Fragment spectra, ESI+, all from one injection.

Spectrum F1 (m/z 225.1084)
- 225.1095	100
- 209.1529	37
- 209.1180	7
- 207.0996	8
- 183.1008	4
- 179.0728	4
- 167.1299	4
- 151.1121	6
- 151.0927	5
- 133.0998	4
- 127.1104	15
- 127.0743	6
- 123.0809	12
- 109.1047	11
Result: Losses from the precursor: H2O to 207.0996. Observed at 2.9 min.

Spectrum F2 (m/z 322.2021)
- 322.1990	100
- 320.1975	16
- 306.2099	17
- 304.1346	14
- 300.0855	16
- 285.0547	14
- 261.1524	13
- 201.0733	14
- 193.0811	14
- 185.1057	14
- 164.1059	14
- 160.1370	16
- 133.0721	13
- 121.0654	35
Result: Ion formula probably C18H28NO4+. A better scan would help confirm this. Observed at 2.9 min.

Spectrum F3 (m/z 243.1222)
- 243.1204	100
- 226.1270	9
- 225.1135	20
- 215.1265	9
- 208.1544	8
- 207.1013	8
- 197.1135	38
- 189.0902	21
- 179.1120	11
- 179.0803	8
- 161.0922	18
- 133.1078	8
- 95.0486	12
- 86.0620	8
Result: Ion formula probably C12H19O5+. Observed at 3.0 min.

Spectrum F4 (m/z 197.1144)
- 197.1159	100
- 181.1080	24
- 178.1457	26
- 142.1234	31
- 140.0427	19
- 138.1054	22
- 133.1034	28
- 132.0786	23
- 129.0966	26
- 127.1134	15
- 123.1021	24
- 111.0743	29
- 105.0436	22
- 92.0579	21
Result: Ion formula probably C11H17O3+. A better scan would help confirm this. Observed at 3.0 min.

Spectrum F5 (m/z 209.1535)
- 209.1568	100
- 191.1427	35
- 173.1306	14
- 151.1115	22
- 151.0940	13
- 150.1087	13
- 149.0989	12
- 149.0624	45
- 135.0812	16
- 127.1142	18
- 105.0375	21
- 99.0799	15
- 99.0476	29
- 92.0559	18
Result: Losses from the precursor: H2O to 191.1427. Observed at 3.0 min.

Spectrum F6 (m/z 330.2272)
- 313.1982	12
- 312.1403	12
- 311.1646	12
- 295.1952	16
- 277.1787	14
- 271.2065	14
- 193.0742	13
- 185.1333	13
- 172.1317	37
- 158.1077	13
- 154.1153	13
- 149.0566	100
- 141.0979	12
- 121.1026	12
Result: Fragments with one fitting formula: 121.1026 C9H13+. Observed at 3.0 min.

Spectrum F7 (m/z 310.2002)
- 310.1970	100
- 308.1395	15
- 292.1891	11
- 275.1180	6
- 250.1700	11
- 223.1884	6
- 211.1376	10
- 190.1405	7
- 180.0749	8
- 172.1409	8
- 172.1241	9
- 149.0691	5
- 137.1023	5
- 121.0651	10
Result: Losses from the precursor: H2O to 292.1891. Observed at 3.0 min.

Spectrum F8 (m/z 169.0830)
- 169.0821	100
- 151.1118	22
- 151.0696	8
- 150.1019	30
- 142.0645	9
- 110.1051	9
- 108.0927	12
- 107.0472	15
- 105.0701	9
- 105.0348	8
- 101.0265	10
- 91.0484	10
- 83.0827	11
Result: Ion formula probably C7H14NaO3+. A better scan would help confirm this. Observed at 3.0 min.

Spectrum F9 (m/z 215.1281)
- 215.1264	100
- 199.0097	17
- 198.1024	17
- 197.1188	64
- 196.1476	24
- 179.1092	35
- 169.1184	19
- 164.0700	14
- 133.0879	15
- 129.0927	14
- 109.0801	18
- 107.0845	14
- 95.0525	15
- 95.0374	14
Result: The ion is C11H19O4+. A better scan would help confirm this. Observed at 3.0 min.

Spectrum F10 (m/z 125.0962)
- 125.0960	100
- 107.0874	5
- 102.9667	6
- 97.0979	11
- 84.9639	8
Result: Ion formula probably C8H13O+. May be an in-source fragment. Observed at 3.1 min.

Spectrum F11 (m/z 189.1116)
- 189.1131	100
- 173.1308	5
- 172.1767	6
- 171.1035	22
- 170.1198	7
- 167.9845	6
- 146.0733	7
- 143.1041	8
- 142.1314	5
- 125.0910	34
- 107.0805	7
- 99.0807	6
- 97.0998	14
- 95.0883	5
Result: [M+H]+ of C9H16O4; best candidate, uncertain: Azelaic acid, O=C(O)CCCCCCCC(=O)O. Observed at 3.1 min.

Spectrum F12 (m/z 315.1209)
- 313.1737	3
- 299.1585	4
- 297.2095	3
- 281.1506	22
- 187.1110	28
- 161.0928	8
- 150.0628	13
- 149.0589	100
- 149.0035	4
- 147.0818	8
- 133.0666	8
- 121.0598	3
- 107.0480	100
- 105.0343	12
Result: Likely Diethylene glycol dibenzoate, O=C(OCCOCCOC(=O)c1ccccc1)c1ccccc1 (C18H18O5, [M+H]+). Class: Benzene and substituted derivatives. Observed at 3.1 min.
Structure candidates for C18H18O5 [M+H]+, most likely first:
0.86 Diethylene glycol dibenzoate, O=C(OCCOCCOC(=O)c1ccccc1)c1ccccc1
0.14 other
Peaks:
187.1110: C13H15O+
149.0589: C9H9O2+ (*CCOC(=O)c1ccccc1)
147.0818: C10H11O+
133.0666: C9H9O+
107.0480: C7H7O+ (*C(=O)c1ccccc1)
105.0343: C7H5O+ benzoyl

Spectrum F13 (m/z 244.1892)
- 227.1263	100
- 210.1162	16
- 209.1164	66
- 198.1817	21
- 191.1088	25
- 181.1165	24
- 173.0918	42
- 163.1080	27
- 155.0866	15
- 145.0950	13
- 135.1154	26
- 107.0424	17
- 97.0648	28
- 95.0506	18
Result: Ion formula probably C13H26NO3+. Much of the strong signal is not assigned to this ion. Observed at 3.1 min.

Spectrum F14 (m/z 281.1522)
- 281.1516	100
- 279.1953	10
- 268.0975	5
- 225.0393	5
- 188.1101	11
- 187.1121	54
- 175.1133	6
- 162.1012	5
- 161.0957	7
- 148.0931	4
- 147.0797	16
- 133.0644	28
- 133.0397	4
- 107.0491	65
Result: Ion formula probably C19H21O2+. Observed at 3.2 min.
Peaks:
281.1516: precursor
187.1121: C13H15O+ (loss of C6H6O)
175.1133: C12H15O+
161.0957: C11H13O+
147.0797: C10H11O+
133.0644: C9H9O+
107.0491: C7H7O+

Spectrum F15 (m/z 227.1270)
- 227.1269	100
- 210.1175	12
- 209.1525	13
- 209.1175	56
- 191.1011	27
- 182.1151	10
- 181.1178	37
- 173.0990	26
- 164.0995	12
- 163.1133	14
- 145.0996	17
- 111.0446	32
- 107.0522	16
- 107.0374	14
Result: The ion is C12H19O4+. Observed at 3.2 min.

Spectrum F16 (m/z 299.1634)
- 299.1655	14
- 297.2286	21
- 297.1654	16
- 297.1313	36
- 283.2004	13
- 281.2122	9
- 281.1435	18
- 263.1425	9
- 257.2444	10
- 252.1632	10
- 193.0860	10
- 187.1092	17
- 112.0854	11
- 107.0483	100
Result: The ion is C19H23O3+. Much of the strong signal is not assigned to this ion. Observed at 3.2 min.

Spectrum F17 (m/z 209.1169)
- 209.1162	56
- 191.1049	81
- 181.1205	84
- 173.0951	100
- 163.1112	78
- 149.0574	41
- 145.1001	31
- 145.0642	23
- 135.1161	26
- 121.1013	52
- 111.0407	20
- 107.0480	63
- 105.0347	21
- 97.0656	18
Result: The ion is C12H17O3+. A better scan would help confirm this. Observed at 3.2 min.
Peaks:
209.1162: precursor
191.1049: C12H15O2+ (loss of H2O)
181.1205: C11H17O2+ (loss of CO)
173.0951: C12H13O+ (loss of 2 H2O)
163.1112: C11H15O+ (loss of CH2O2)
145.1001: C11H13+ (loss of CH2O2 + H2O)
145.0642: C10H9O+ (loss of C2H8O2)
135.1161: C10H15+ (loss of C2H2O3)
121.1013: C9H13+ (loss of C3H4O3)
107.0480: C7H7O+
105.0347: C7H5O+
97.0656: C6H9O+

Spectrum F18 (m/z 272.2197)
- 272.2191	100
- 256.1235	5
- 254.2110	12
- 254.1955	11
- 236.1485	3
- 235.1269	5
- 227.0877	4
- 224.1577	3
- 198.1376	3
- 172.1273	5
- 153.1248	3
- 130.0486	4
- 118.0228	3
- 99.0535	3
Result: Ion formula probably C15H30NO3+. A better scan would help confirm this. Observed at 3.2 min.

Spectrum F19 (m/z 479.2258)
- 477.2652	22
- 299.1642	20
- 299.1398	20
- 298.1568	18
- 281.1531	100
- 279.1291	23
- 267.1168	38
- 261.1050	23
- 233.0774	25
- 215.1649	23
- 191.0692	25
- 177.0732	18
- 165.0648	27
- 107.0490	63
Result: Ion formula probably C25H35O9+. A better scan would help confirm this. Observed at 3.2 min.

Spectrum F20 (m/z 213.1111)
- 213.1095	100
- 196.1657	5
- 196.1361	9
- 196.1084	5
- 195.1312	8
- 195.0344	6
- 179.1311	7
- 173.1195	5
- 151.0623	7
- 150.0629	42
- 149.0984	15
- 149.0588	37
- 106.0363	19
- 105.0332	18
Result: No annotation. Observed at 3.2 min.

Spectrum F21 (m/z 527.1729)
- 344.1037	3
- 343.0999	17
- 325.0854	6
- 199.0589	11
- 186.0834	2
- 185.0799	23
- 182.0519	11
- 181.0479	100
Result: [M+H]+ of C24H30O13; a weak lead is COc1cc(C(=O)OCC2OC(Oc3cc(OC)c(OC)c(OC)c3)C(O)C(O)C2O)cc(OC)c1O or something close to it. Class: Tannins. Observed at 3.3 min.
Structure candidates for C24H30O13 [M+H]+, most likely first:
0.12 COc1cc(C(=O)OCC2OC(Oc3cc(OC)c(OC)c(OC)c3)C(O)C(O)C2O)cc(OC)c1O
0.04 COc1cc(OC)c(OC2OC(COC(=O)c3cc(OC)c(O)c(OC)c3)C(O)C(O)C2O)c(OC)c1 (in silico)
0.84 other
Peaks:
343.0999: C15H19O9+
199.0589: C9H11O5+
185.0799: C9H13O4+
181.0479: C9H9O4+

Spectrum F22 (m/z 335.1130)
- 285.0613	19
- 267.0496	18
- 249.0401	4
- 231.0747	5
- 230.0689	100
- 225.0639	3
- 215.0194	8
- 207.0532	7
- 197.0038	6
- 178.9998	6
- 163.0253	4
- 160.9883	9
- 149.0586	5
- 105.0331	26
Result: Reads as metal adduct ion. Observed at 3.3 min.

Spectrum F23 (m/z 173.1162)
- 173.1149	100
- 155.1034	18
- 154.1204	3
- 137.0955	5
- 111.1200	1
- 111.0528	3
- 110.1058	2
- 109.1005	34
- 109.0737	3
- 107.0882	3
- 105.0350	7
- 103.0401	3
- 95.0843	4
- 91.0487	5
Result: Losses from the precursor: 2 H2O to 137.0955, CH2O2 + H2O to 109.1005. Observed at 3.3 min.

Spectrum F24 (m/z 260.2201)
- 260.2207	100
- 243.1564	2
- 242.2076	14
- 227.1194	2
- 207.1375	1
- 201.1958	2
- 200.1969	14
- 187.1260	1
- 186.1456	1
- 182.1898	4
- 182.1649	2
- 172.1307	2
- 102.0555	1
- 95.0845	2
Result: Likely formula C14H29NO3 ([M+H]+, ion C14H30NO3+). Observed at 3.3 min.

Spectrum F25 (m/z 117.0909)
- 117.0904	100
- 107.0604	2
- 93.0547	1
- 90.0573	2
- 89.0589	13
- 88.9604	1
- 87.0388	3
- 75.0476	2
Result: Likely formula C6H12O2 ([M+H]+, ion C6H13O2+). A better scan would help confirm this. Observed at 3.4 min.
Structure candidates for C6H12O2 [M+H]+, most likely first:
0.21 hexanoate, CCCCCC(=O)O
0.10 2-Methylvaleric Acid, CCCC(C)C(=O)O
0.10 ethyl butanoate, CCCC(=O)OCC
0.08 Methyl pentanoate, CCCCC(=O)OC
0.06 2-ethylbutyric acid, CCC(CC)C(=O)O
0.45 other
Peaks:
117.0904: precursor
89.0589: C4H9O2+ (loss of C2H4)

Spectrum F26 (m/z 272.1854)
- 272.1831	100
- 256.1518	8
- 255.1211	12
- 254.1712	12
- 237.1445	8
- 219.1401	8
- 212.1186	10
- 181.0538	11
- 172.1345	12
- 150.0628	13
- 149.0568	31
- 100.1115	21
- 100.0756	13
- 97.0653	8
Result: Fragments with one fitting formula: 100.1115 C6H14N+. Observed at 3.4 min.

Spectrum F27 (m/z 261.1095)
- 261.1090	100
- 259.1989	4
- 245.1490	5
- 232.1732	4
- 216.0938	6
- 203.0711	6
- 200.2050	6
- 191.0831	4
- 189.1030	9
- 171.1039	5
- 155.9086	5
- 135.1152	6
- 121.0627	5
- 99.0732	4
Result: Ion formula probably C13H18NaO4+. Another ion of the same compound would help confirm this. Observed at 3.4 min.

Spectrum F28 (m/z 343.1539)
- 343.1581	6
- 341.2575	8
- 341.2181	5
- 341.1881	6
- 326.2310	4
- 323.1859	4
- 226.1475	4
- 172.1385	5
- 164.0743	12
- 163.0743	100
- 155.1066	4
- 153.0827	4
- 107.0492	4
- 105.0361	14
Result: [M+H]+ of C20H22O5; best candidate, uncertain: Di(propylene glycol) dibenzoate, CC(COCC(C)OC(=O)c1ccccc1)OC(=O)c1ccccc1. Observed at 3.5 min.
Structure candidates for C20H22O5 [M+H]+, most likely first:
0.55 Di(propylene glycol) dibenzoate, CC(COCC(C)OC(=O)c1ccccc1)OC(=O)c1ccccc1
0.05 2-(2-benzoyloxypropoxy)propyl benzoate, CC(COC(=O)c1ccccc1)OCC(C)OC(=O)c1ccccc1
0.40 other
Peaks:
343.1581: precursor
163.0743: C10H11O2+
155.1066: C9H15O2+
107.0492: C7H7O+

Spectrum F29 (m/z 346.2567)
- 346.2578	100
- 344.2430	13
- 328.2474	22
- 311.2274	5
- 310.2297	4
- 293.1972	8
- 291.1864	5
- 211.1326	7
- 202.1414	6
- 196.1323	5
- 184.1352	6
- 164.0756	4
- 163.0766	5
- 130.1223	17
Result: Ion formula probably C18H36NO5+. A better scan would help confirm this. Observed at 3.5 min.

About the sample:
Species: Homo sapiens
Acquired on: maXis
Study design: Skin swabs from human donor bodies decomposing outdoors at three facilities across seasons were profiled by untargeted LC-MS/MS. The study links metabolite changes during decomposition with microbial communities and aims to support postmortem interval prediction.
Extract: 80% methanol
Clinical group: deceased
Treatment: decomposition of donor body outdoors
Method: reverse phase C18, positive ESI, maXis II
Material: skin swab
Title: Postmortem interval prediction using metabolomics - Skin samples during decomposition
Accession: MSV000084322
